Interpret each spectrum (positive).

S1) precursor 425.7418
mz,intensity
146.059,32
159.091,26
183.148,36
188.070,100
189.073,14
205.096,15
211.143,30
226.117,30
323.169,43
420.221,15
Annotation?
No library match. No confident formula. Observed at 3.8 min.

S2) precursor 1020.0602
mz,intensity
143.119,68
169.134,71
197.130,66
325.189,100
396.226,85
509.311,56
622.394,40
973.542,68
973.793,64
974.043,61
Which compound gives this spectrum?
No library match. No confident formula. Small ions: 169.134 C9H17N2O+, 143.119 C7H15N2O+. Observed at 4.5 min.

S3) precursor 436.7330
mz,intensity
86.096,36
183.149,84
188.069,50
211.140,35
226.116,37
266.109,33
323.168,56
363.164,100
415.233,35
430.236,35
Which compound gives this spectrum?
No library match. No confident formula. Observed at 3.9 min.

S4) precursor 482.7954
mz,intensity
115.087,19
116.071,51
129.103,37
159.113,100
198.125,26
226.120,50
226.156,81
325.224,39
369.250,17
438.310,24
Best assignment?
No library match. No confident formula. Small ions: 159.113 C7H15N2O2+, 129.103 C6H13N2O+, 116.071 C5H10NO2+, 115.087 C5H11N2O+. Observed at 3.2 min.

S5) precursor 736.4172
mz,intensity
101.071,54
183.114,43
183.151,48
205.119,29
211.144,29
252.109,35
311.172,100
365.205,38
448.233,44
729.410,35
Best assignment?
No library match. No confident formula. Small ions: 101.071 C4H9N2O+. Observed at 3.5 min.

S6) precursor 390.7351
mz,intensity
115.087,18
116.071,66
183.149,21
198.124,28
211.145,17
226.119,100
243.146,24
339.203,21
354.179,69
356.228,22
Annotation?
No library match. No confident formula. Small ions: 116.071 C5H10NO2+, 115.087 C5H11N2O+. Observed at 3.2 min.

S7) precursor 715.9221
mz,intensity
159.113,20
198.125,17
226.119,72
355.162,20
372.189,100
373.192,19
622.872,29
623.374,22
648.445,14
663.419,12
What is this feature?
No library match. No confident formula. Small ions: 159.113 C7H15N2O2+. Observed at 3.4 min.

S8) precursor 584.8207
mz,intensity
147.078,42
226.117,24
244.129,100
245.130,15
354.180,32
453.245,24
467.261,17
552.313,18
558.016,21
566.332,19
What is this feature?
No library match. No confident formula. Observed at 3.3 min.

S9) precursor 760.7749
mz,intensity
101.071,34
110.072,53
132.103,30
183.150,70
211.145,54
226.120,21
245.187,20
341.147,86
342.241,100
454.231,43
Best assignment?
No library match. No confident formula. Small ions: 132.103 C6H14NO2+, 110.072 C5H8N3+, 101.071 C4H9N2O+. Possible markers: 110.072 (histidine immonium). Observed at 4.7 min.

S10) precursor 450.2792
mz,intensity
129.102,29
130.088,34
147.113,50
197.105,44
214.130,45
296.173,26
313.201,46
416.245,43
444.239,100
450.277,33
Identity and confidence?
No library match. No confident formula. Small ions: 147.113 C6H15N2O2+. Observed at 2.8 min.

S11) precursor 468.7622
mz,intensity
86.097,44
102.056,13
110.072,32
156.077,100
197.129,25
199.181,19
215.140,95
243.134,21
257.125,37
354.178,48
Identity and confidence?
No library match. No confident formula. Small ions: 156.077 C6H10N3O2+, 110.072 C5H8N3+, 102.056 C4H8NO2+, 86.097 C5H12N+. Possible markers: 110.072 (histidine immonium), 86.097 (leucine or isoleucine immonium). Observed at 3.2 min.

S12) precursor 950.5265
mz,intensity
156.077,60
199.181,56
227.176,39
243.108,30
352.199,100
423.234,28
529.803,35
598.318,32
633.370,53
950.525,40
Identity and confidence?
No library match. No confident formula. Small ions: 156.077 C6H10N3O2+. Observed at 4.0 min.

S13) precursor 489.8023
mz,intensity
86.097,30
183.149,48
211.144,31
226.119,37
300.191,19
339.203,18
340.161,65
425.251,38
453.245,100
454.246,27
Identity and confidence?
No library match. No confident formula. Small ions: 86.097 C5H12N+. Possible markers: 86.097 (leucine or isoleucine immonium). Observed at 4.0 min.

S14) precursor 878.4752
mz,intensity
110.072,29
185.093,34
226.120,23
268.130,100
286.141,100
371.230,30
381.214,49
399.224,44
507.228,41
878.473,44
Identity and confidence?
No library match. No confident formula. Small ions: 110.072 C5H8N3+. Possible markers: 110.072 (histidine immonium). Observed at 4.6 min.

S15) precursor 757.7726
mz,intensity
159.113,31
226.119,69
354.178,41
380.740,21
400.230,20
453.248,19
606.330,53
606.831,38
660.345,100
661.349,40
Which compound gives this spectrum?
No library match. No confident formula. Small ions: 159.113 C7H15N2O2+. Observed at 3.6 min.

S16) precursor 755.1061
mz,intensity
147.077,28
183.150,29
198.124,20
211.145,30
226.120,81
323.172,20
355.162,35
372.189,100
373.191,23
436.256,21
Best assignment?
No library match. No confident formula. Small ions: 147.077 C5H11N2O3+. Observed at 4.1 min.

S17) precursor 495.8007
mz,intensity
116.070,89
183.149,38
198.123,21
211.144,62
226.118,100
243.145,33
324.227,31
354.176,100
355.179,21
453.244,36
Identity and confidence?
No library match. No confident formula. Small ions: 116.070 C5H10NO2+. Observed at 3.7 min.

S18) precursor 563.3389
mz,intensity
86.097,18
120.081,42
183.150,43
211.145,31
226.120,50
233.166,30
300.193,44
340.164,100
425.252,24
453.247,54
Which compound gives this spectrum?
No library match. No confident formula. Small ions: 120.081 C8H10N+, 86.097 C5H12N+. Possible markers: 120.081 (phenylalanine immonium), 86.097 (leucine or isoleucine immonium). Observed at 4.3 min.

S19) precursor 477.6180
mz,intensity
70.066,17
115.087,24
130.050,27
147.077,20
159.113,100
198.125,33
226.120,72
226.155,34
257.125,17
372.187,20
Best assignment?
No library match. No confident formula. Small ions: 159.113 C7H15N2O2+, 147.077 C5H11N2O3+, 130.050 C5H8NO3+, 115.087 C5H11N2O+, 70.066 C4H8N+. Possible markers: 70.066 (proline immonium). Observed at 3.4 min.

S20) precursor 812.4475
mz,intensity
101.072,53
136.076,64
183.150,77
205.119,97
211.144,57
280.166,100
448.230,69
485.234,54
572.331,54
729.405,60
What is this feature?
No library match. No confident formula. Small ions: 136.076 C8H10NO+. Possible markers: 136.076 (tyrosine immonium). Observed at 4.1 min.

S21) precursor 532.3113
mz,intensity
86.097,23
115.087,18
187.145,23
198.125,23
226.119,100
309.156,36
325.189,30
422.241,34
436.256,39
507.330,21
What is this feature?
Tentative composition C25H43N5NaO6+. This spectrum alone may not be enough to confirm it. Observed at 3.4 min.
Peak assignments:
- 422.241 = C20H32N5O5+ (C5H11NaO lost)
- 309.156 = C14H21N4O4+
- 187.145 = C9H19N2O2+
- 115.087 = C5H11N2O+
- 86.097 = C5H12N+

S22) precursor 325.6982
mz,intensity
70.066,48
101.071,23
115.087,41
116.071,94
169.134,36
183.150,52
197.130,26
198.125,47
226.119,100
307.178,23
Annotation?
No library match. No confident formula. Small ions: 116.071 C5H10NO2+, 115.087 C5H11N2O+, 101.071 C4H9N2O+. Observed at 3.1 min.

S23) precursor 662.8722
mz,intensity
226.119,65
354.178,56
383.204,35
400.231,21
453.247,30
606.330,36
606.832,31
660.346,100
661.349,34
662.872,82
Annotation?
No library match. No confident formula. Observed at 3.1 min.

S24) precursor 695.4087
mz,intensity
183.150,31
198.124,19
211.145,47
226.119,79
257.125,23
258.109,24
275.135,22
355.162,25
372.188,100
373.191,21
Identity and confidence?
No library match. No confident formula. Observed at 3.0 min.

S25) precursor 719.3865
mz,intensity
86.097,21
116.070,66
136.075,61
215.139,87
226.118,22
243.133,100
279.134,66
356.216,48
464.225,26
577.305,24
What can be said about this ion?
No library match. No confident formula. Small ions: 86.097 C5H12N+. Possible markers: 86.097 (leucine or isoleucine immonium). Observed at 3.7 min.

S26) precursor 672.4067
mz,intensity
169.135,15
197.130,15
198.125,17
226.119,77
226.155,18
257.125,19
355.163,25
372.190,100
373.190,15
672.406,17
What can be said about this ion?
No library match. No confident formula. Observed at 3.4 min.

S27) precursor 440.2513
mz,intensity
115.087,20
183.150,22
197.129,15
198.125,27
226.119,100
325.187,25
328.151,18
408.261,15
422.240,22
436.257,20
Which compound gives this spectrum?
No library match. Ranked ion formulas (unconfirmed): C20H34N5O6+, score 0.64. If right, neutral C20H33N5O6, [M+H]+. Under C20H34N5O6+: fragments: 422.240 C20H32N5O5+, 328.151 C14H22N3O6+, 325.187 C15H25N4O4+, 198.125 C9H16N3O2+, 197.129 C10H17N2O2+, 115.087 C5H11N2O+. Neutral losses: H2O to 422.240. Observed at 2.9 min.

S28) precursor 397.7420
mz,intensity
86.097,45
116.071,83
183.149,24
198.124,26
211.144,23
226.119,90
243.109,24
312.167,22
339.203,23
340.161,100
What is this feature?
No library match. No confident formula. Small ions: 116.071 C5H10NO2+, 86.097 C5H12N+. Possible markers: 86.097 (leucine or isoleucine immonium). Observed at 3.6 min.

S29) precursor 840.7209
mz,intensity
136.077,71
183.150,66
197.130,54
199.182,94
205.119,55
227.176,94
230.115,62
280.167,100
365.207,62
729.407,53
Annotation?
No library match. No confident formula. Small ions: 136.077 C8H10NO+. Possible markers: 136.077 (tyrosine immonium). Observed at 4.2 min.

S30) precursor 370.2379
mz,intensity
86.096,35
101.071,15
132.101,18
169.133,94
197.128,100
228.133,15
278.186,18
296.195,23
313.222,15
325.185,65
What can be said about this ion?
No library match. No confident formula. Small ions: 86.096 C5H12N+. Possible markers: 86.096 (leucine or isoleucine immonium). Observed at 3.7 min.

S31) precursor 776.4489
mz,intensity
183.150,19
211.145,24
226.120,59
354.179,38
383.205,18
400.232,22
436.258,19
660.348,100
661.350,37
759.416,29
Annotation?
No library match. No confident formula. Observed at 4.1 min.

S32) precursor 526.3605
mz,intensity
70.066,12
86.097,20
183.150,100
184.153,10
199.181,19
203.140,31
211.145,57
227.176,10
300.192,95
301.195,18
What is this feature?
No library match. No confident formula. Small ions: 86.097 C5H12N+, 70.066 C4H8N+. Possible markers: 86.097 (leucine or isoleucine immonium). Observed at 3.5 min.

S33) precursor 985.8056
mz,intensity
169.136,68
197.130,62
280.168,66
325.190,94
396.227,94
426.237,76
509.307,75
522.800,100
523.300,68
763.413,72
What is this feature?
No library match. No confident formula. Observed at 4.5 min.

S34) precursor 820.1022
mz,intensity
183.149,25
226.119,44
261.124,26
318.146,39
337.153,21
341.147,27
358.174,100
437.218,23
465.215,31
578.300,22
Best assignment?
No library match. No confident formula. Observed at 4.7 min.

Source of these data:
Organism: Homo sapiens
MS platform: maXis
Study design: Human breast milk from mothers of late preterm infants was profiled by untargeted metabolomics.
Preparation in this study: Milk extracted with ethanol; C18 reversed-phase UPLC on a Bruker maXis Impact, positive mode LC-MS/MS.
Clinical group: healthy
Method: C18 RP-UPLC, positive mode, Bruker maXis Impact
Material: breast milk
Extract: ethanol
